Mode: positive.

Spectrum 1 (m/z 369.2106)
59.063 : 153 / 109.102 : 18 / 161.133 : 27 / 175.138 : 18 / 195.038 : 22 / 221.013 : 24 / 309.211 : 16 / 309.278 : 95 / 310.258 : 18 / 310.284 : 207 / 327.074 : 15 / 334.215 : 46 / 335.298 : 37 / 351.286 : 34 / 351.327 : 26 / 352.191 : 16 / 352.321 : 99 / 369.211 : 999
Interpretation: By mass alone: 161.133 C12H17+, 109.102 C8H13+. Retention time: 2.1 min.

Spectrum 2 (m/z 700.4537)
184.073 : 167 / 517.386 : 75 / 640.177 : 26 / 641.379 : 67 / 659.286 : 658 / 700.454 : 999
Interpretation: Best ion formula, uncertain: C35H68NNaO9P+. Retention time: 2.7 min.

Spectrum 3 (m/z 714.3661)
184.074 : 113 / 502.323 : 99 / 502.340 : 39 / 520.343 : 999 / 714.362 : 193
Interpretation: Ranked ion formulas (unconfirmed): C33H57NNaO14+ (83% of fragment height); C35H56NO14+ (79% of fragment height). Retention time: 1.3 min.

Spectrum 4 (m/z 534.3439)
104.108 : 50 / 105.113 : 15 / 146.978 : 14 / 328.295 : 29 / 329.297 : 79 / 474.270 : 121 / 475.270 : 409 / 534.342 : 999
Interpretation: Mass differences fit C3H9N to 475.270. By mass alone: 104.108 C5H14NO+. Retention time: 2.0 min.

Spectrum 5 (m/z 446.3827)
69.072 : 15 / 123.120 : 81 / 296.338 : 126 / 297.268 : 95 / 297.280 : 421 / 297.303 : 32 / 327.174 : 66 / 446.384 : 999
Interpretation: Ranked ion formulas (unconfirmed): C25H52NO5+ (53% of fragment height). Retention time: 2.7 min.

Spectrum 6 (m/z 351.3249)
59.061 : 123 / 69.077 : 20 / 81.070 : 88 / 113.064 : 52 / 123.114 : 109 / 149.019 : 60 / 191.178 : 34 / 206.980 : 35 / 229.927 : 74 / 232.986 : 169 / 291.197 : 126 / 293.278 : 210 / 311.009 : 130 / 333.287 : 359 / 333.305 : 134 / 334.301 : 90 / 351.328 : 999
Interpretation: By mass alone: 81.070 C6H9+, 59.061 C2H7N2+. Retention time: 3.0 min.

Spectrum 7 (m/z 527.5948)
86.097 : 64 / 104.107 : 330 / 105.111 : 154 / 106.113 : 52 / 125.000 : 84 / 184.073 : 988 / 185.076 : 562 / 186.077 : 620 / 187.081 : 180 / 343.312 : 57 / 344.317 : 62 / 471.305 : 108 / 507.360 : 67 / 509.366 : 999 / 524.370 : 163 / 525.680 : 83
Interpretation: By mass alone: 104.107 C5H14NO+, 86.097 C5H12N+. Retention time: 2.4 min.

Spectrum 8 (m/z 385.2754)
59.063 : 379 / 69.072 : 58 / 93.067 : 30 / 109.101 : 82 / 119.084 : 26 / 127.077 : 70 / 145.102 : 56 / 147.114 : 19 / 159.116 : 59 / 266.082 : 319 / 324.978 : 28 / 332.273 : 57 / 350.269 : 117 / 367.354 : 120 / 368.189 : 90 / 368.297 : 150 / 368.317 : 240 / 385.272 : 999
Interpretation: By mass alone: 145.102 C11H13+, 109.101 C8H13+. Retention time: 1.3 min.

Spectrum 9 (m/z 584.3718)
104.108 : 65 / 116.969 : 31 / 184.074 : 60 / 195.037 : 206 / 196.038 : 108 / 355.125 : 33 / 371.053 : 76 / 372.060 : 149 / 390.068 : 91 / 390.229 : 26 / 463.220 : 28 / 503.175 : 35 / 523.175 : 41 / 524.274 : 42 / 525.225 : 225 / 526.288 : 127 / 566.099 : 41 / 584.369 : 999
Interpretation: By mass alone: 104.108 C5H14NO+. Retention time: 1.3 min.

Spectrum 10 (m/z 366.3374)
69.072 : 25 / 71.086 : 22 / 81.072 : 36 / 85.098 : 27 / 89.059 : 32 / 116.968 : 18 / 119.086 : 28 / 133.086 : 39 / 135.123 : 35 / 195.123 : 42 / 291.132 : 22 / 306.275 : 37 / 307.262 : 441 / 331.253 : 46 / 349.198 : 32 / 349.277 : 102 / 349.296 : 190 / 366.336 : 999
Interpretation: Likely formula C23H44NO2 ([M]+, ion C23H44NO2+). Estimated probability 0.79. Retention time: 1.5 min.
Assigned peaks: 366.336 C23H44NO2+ (precursor) | 307.262 C20H35O2+ (loss of C3H9N) | 119.086 C9H11+ | 71.086 C5H11+

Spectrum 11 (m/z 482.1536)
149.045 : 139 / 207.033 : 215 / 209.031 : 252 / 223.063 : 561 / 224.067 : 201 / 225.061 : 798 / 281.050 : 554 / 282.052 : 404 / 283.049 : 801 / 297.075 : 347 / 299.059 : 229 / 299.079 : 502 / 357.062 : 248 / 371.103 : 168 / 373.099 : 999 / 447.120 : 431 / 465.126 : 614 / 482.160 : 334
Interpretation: Mass differences fit NH3 to 465.126, H2O + NH3 to 447.120. Retention time: 2.2 min.

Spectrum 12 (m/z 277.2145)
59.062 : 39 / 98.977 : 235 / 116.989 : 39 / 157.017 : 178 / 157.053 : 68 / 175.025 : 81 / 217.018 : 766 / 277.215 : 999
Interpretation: The ion is C16H30NaO2+. This ion alone may not settle the call. Some main peaks are unassigned, so the spectrum may be mixed. Retention time: 2.2 min.

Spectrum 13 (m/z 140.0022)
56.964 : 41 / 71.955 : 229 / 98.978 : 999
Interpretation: Likely inorganic or metal-containing ion. Estimated probability 0.80. Retention time: 3.0 min.

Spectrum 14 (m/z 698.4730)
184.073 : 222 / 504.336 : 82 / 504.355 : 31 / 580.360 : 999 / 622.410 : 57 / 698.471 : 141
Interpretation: Best ion formula, uncertain: C38H69NO8P+. Some main peaks are unassigned, so the spectrum may be mixed. Retention time: 2.0 min.

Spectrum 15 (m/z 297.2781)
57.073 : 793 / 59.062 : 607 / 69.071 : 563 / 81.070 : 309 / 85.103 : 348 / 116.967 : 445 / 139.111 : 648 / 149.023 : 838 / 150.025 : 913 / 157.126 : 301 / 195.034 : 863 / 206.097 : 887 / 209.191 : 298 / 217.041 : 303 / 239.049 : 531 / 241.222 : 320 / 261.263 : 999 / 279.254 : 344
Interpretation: By mass alone: 81.070 C6H9+. Retention time: 2.8 min.

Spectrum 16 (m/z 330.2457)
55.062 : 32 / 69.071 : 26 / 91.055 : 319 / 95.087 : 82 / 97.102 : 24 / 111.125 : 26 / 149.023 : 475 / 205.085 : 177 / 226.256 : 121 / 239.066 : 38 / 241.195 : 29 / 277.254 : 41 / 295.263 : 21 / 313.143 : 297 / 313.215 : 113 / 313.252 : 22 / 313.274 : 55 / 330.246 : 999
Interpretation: By mass alone: 97.102 C7H13+, 95.087 C7H11+. Retention time: 1.6 min.

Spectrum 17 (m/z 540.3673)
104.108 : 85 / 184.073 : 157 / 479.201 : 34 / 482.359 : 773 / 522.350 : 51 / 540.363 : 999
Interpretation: Best ion formula, uncertain: C26H55NO8P+. Estimated probability 0.58. Retention time: 1.9 min.
Assigned peaks: 540.363 C26H55NO8P+ (precursor) | 482.359 C24H53NO6P+ (loss of C2H2O2) | 184.073 C5H15NO4P+ | 104.108 C5H14NO+

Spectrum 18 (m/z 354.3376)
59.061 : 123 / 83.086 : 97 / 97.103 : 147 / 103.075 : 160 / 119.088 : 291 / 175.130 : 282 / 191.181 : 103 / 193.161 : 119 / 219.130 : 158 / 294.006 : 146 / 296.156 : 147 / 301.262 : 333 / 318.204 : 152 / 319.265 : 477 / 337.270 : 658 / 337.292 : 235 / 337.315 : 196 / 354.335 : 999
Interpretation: By mass alone: 83.086 C6H11+, 59.061 C2H7N2+. Retention time: 1.4 min.

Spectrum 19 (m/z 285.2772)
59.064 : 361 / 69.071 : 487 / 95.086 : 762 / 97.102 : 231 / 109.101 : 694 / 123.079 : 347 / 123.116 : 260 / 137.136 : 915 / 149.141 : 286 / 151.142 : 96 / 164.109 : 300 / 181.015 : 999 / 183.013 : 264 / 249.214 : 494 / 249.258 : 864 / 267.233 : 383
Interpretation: Mass differences fit 2 H2O to 249.258. By mass alone: 97.102 C7H13+. Retention time: 1.3 min.

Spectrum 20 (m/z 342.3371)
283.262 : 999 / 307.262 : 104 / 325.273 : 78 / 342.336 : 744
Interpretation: Best ion formula, uncertain: C21H44NO2+. This scan alone may not settle the call. Estimated probability 0.62. Retention time: 1.9 min.
Assigned peaks: 342.336 C21H44NO2+ (precursor) | 283.262 C18H35O2+ (loss of C3H9N)

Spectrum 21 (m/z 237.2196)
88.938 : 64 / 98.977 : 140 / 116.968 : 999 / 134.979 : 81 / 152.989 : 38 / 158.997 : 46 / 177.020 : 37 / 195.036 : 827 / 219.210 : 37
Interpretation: Best ion formula, uncertain: C16H29O+. This ion alone may not settle the call. Some main peaks are unassigned, so the spectrum may be mixed. Retention time: 2.2 min.

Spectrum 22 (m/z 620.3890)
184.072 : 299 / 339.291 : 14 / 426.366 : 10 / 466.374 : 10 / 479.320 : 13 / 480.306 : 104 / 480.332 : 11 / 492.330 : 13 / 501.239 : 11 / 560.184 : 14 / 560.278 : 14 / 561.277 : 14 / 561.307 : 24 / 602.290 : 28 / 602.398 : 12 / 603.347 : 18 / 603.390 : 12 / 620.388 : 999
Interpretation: Best ion formula, uncertain: C31H59NO9P+. Retention time: 1.9 min.
Assigned peaks: 620.388 C31H59NO9P+ (precursor) | 492.330 C28H46NO6+ | 480.306 C23H47NO7P+ | 339.291 C21H39O3+ | 184.072 C5H15NO4P+

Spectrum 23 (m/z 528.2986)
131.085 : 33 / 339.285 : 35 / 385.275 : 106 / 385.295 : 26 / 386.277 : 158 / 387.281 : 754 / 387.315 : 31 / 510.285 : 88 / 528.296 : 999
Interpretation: Best ion formula, uncertain: C27H45NO7P+. What was isolated is the M+2 isotope of that ion. Estimated probability 0.84. Retention time: 1.3 min.

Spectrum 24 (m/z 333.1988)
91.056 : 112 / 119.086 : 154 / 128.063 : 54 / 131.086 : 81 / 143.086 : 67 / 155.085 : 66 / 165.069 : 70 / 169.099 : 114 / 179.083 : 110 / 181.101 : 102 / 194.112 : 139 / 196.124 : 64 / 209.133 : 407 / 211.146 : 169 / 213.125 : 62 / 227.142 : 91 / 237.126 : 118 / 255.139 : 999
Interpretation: By mass alone: 143.086 C11H11+, 131.086 C10H11+, 119.086 C9H11+. Retention time: 1.4 min.

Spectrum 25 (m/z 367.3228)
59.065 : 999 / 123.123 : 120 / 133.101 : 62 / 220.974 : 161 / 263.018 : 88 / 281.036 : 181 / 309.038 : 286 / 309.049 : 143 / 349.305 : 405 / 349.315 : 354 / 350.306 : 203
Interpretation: Mass differences fit H2O to 349.315. By mass alone: 133.101 C10H13+. Retention time: 3.1 min.

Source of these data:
Sample origin: Mus musculus
Method: positive ion mode
Health: diabetic
Genotype: db/db diabetic
Material: Kidney
Title: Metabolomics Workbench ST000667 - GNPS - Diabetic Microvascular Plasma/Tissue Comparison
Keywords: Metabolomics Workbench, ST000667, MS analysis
